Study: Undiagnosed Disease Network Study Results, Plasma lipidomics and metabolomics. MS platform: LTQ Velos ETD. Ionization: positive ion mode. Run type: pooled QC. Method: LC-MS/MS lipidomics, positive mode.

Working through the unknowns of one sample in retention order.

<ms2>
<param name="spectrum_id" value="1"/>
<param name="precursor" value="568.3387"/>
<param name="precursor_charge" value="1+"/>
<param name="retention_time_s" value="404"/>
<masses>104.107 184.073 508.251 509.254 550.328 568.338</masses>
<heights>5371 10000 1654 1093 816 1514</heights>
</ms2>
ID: A weak lead: LPC 22:6, C30H50NO7P, [M+H]+. (p = 0.56).
Peaks: 104.107 C5H14NO+; 184.073 C5H15NO4P+; 550.328 C30H49NO6P+; 568.338 precursor

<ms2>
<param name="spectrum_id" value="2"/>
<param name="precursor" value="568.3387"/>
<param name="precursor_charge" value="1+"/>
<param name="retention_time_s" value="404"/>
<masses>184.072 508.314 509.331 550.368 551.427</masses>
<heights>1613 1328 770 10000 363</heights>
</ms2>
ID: The ion is C30H51NO7P+. A better scan would help confirm this. Some main peaks are unassigned, so the spectrum may be mixed.

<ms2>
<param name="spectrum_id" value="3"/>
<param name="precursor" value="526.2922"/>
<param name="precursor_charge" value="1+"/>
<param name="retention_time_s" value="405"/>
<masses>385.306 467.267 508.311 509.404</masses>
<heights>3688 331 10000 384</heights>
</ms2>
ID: Best ion formula, uncertain: C30H36N7O2+. A better scan would help confirm this.

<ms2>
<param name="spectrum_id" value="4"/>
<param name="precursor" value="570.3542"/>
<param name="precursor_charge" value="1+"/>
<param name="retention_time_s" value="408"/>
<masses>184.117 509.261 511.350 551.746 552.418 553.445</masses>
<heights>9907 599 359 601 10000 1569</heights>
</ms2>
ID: Best ion formula, uncertain: C30H53NO7P+. A better scan would help confirm this. Some main peaks are unassigned, so the spectrum may be mixed.

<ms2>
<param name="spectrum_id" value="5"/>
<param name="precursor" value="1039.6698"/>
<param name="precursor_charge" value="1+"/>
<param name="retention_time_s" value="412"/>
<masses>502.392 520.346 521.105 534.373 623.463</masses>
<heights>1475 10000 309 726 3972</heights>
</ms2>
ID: Best ion formula, uncertain: C52H101N2O14P2+. A better scan would help confirm this. Some main peaks are unassigned, so the spectrum may be mixed.

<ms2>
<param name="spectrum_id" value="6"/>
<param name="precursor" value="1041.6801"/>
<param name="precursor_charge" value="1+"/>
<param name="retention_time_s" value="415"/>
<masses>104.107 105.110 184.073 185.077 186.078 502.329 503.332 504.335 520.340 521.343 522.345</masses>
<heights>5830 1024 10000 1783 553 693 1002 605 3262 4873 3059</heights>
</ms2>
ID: Best ion formula, uncertain: C52H101N2O14P2+. What was isolated is the M+2 isotope of that ion. (p = 0.52)

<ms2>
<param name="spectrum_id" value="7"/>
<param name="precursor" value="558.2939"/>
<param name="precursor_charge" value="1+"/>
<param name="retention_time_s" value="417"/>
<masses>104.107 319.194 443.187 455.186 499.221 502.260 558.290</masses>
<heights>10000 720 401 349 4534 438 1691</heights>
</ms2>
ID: Probably LPC 18:2, C26H50NO7P, as [M+K]+. This ion alone may not settle the call. (p = 0.80).
Peaks: 104.107 C5H14NO+; 499.221 C23H41KO7P+; 558.290 precursor

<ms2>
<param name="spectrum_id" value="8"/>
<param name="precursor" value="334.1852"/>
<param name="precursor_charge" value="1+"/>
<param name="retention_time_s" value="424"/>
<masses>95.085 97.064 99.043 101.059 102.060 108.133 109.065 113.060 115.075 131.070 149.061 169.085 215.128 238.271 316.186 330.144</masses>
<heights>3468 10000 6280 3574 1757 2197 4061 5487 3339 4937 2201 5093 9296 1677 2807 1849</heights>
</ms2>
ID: Likely formula C15H24O7 ([M+NH4]+, ion C15H28NO7+). A better scan would help confirm this. (p = 0.75).
Peaks: 95.085 C7H11+; 97.064 C6H9O+; 99.043 C5H7O2+; 101.059 C5H9O2+; 109.065 C7H9O+; 113.060 C6H9O2+; 115.075 C6H11O2+; 131.070 C6H11O3+; 169.085 C9H13O3+; 215.128 C11H19O4+

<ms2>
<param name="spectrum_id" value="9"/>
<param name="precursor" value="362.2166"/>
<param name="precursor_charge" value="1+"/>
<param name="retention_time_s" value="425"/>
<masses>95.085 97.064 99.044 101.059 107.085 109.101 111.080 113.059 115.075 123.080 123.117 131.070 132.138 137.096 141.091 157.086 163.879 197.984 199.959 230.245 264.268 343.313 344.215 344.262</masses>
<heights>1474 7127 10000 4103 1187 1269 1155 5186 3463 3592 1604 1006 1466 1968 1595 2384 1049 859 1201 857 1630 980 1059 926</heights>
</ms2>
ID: Likely formula C17H28O7 ([M+NH4]+, ion C17H32NO7+). (p = 0.79).
Peaks: 95.085 C7H11+; 97.064 C6H9O+; 99.044 C5H7O2+; 101.059 C5H9O2+; 107.085 C8H11+; 109.101 C8H13+; 111.080 C7H11O+; 113.059 C6H9O2+; 115.075 C6H11O2+; 123.080 C8H11O+; 123.117 C9H15+; 131.070 C6H11O3+; 137.096 C9H13O+; 141.091 C8H13O2+; 157.086 C8H13O3+

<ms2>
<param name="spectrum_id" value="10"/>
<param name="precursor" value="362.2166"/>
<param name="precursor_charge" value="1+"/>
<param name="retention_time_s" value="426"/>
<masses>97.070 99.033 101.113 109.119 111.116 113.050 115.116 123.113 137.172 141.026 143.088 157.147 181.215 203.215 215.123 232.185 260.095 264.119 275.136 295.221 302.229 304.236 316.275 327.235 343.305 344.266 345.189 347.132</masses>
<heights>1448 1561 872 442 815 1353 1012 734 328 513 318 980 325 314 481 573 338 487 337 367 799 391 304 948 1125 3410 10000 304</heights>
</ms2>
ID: Likely formula C17H28O7 ([M+NH4]+, ion C17H32NO7+). A better scan would help confirm this. (p = 0.75).
Peaks: 111.116 C8H15+; 345.189 C17H29O7+

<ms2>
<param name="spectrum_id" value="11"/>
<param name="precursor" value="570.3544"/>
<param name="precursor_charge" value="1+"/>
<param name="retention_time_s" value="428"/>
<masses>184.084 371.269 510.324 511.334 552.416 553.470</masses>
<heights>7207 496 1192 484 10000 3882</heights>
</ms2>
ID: The ion is C30H53NO7P+. A better scan would help confirm this. Some main peaks are unassigned, so the spectrum may be mixed.

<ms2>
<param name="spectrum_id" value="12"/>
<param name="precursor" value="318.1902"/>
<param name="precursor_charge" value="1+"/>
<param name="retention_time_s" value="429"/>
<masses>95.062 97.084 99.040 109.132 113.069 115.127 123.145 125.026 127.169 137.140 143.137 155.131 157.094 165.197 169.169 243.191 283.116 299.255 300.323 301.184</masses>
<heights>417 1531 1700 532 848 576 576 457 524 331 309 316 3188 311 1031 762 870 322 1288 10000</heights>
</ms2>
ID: The ion is C15H28NO6+. A better scan would help confirm this. Some main peaks are unassigned, so the spectrum may be mixed.

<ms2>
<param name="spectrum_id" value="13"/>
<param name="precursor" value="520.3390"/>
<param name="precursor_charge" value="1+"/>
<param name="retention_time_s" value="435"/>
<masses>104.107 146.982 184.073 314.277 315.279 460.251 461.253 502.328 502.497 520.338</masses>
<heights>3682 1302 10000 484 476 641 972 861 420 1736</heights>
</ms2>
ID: A weak lead: LPC 18:2, C26H50NO7P, [M+H]+. (p = 0.59).
Peaks: 104.107 C5H14NO+; 184.073 C5H15NO4P+; 502.328 C26H49NO6P+; 520.338 precursor

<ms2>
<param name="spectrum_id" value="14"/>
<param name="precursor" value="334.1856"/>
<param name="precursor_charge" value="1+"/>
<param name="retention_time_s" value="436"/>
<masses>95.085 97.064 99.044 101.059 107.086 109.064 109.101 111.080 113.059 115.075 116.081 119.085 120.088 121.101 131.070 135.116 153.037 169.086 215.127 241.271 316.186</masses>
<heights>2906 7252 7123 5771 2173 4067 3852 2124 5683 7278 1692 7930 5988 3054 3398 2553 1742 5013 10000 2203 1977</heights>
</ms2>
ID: Likely formula C15H24O7 ([M+NH4]+, ion C15H28NO7+). A better scan would help confirm this. (p = 0.75).
Peaks: 95.085 C7H11+; 97.064 C6H9O+; 99.044 C5H7O2+; 101.059 C5H9O2+; 107.086 C8H11+; 109.064 C7H9O+; 109.101 C8H13+; 111.080 C7H11O+; 113.059 C6H9O2+; 115.075 C6H11O2+; 119.085 C9H11+; 121.101 C9H13+; 131.070 C6H11O3+; 135.116 C10H15+; 169.086 C9H13O3+; 215.127 C11H19O4+

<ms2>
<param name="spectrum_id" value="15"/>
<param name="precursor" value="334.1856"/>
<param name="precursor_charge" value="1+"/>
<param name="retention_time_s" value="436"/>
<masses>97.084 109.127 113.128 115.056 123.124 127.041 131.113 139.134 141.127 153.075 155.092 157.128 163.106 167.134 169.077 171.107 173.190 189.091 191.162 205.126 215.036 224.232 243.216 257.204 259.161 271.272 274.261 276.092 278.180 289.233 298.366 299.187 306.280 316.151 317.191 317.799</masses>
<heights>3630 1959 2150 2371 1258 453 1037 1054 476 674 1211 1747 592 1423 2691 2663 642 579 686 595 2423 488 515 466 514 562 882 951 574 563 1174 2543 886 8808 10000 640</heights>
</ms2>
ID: The ion is C15H28NO7+. A better scan would help confirm this.

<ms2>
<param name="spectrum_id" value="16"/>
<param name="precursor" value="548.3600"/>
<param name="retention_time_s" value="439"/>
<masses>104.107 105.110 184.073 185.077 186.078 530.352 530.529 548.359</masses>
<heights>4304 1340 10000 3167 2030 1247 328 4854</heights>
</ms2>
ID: A weak lead: LPC 20:3, C28H52NO7P, [M+H]+. What was isolated is the M+2 isotope of that ion. (p = 0.59)
